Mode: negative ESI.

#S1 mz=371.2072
abundant [50-100%]: 59.014 [C2H3O2-] | less abundant [15-50%]: 88.875, 115.041 [C5H7O3-], 221.084, 271.234, 293.074, 353.261
Annotation: Tentative composition C19H31O7-. (p = 0.66) The spectrum may be mixed. Retention 45 s. Collision energy 30.

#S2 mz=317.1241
abundant [50-100%]: 59.014 [C2H3O2-] | less abundant [15-50%]: 99.045 [C5H7O2-], 229.161, 257.105 | low abundance [0-15%]: 87.009 [C3H3O3-], 160.898, 233.049, 235.976
Annotation: The ion is C14H21O8-. This scan alone may not settle the call. (p = 0.93) The spectrum may be mixed. Retention 45 s. Collision energy 30.

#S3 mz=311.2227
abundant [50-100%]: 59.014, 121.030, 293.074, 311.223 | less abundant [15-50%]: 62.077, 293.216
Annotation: The ion is C18H31O4-. The spectrum may be mixed. Retention 45 s. Collision energy 30.

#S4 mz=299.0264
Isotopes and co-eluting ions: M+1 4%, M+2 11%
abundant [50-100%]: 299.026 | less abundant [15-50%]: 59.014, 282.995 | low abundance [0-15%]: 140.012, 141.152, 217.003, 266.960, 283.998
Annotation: Formula candidates: C9H7N4O8- 0.65. Top candidate: [M-H]- of C9H8N4O8. Retention 46 s. Collision energy 30.

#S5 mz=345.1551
abundant [50-100%]: 59.014 [C2H3O2-] | less abundant [15-50%]: 345.156 [C16H25O8- (precursor)] | low abundance [0-15%]: 50.990, 57.933, 87.009 [C3H3O3-], 95.030, 230.021, 310.183
Annotation: The ion is C16H25O8-. This scan alone may not settle the call. (p = 0.96) The spectrum may be mixed. Retention 46 s. Collision energy 30.

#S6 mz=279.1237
abundant [50-100%]: 59.014 [C2H3O2-], 171.103 [C9H15O3-], 221.083 [C12H13O4- (C3H6O lost)], 279.124 [C15H19O5- (precursor)] | less abundant [15-50%]: 197.047
Annotation: Tentative composition C15H19O5-. (p = 0.53) The spectrum may be mixed. Retention 46 s. Collision energy 30.

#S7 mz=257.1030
abundant [50-100%]: 59.014 [C2H3O2-] | less abundant [15-50%]: 83.014 [C4H3O2-], 97.065 [C6H9O-], 102.031
Annotation: C12H17O6-; most likely C12H18O6 as [M-H]-. No structure assigned. (p = 0.81) The spectrum may be mixed. Retention 46 s. Collision energy 30.

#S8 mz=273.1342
abundant [50-100%]: 59.014 [C2H3O2-] | less abundant [15-50%]: 62.904, 87.009 [C3H3O3-], 213.077 [C10H13O5- (C3H8O lost)], 263.283, 273.135 [C13H21O6- (precursor)]
Annotation: Tentative composition C13H21O6-. (p = 0.90) The spectrum may be mixed. Retention 46 s. Collision energy 30.

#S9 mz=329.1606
abundant [50-100%]: 59.014 [C2H3O2-], 221.083 | less abundant [15-50%]: 73.004, 143.071 [C7H11O3-], 329.163 [C16H25O7- (precursor)] | low abundance [0-15%]: 71.050 [C4H7O-]
Annotation: Tentative composition C16H25O7-. This scan alone may not settle the call. (p = 0.82) The spectrum may be mixed. Retention 46 s. Collision energy 30.

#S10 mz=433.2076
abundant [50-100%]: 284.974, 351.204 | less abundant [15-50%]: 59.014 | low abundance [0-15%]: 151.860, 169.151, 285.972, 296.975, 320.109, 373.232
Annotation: Tentative composition C20H33O10-. This scan alone may not settle the call. The spectrum may be mixed. Retention 46 s. Collision energy 30.

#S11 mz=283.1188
abundant [50-100%]: 59.014 [C2H3O2-] | less abundant [15-50%]: 83.050 [C5H7O-], 87.010 [C3H3O3-], 142.166, 239.200, 263.844, 265.180
Annotation: Tentative composition C14H19O6-. This scan alone may not settle the call. (p = 0.89) The spectrum may be mixed. Retention 46 s. Collision energy 30.

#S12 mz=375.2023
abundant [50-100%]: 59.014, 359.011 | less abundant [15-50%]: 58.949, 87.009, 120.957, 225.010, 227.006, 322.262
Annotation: The ion is C18H31O8-. This scan alone may not settle the call. Much of the strong signal is not assigned to this ion. The spectrum may be mixed. Retention 46 s. Collision energy 30.

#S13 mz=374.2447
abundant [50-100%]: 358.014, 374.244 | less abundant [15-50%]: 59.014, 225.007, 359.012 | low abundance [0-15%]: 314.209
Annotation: Likely magnesium adduct ion: MgC17H38N2O3S-. (p = 0.55) The spectrum may be mixed. Retention 46 s. Collision energy 30.

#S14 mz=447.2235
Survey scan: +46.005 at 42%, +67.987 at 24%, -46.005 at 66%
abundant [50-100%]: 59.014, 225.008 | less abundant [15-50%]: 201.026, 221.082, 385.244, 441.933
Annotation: The ion is C21H35O10-. This scan alone may not settle the call. Much of the strong signal is not assigned to this ion. Retention 47 s. Collision energy 30.

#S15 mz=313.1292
abundant [50-100%]: 59.014 [C2H3O2-] | less abundant [15-50%]: 143.901, 231.087 [C10H15O6- (C5H6O lost)], 238.106
Annotation: Tentative composition C15H21O7-. (p = 0.64) The spectrum may be mixed. Retention 47 s. Collision energy 30.

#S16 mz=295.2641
abundant [50-100%]: 295.264 [C19H35O2- (precursor)] | less abundant [15-50%]: 59.014 [C2H3O2-], 213.150
Annotation: Tentative composition C19H35O2-. This scan alone may not settle the call. (p = 0.88) The spectrum may be mixed. Retention 47 s. Collision energy 30.
Ranked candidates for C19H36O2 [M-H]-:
[(E)-heptadec-8-enyl] acetate, CCCCCCCCC=CCCCCCCCOC(C)=O (0.04)
11Z-Heptadecenyl acetate, CCCCCC=CCCCCCCCCCCOC(C)=O (0.04)
[(E)-heptadec-12-enyl] acetate, CCCCC=CCCCCCCCCCCCOC(C)=O (0.04)
something else (0.88)

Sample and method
Organism: Caenorhabditis elegans
Instrument: Thermo Orbitrap ID-X Tribrid
Preparation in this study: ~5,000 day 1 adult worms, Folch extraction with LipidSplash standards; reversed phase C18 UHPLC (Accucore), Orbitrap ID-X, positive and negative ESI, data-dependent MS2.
Genotype: osm-8(dr170) mutant
Time: day 1 adult
Material: whole worms (day 1 adults)
Medium: NGM plates with OP50, 51 mM NaCl
Method: negative mode lipidomics, C18
Study: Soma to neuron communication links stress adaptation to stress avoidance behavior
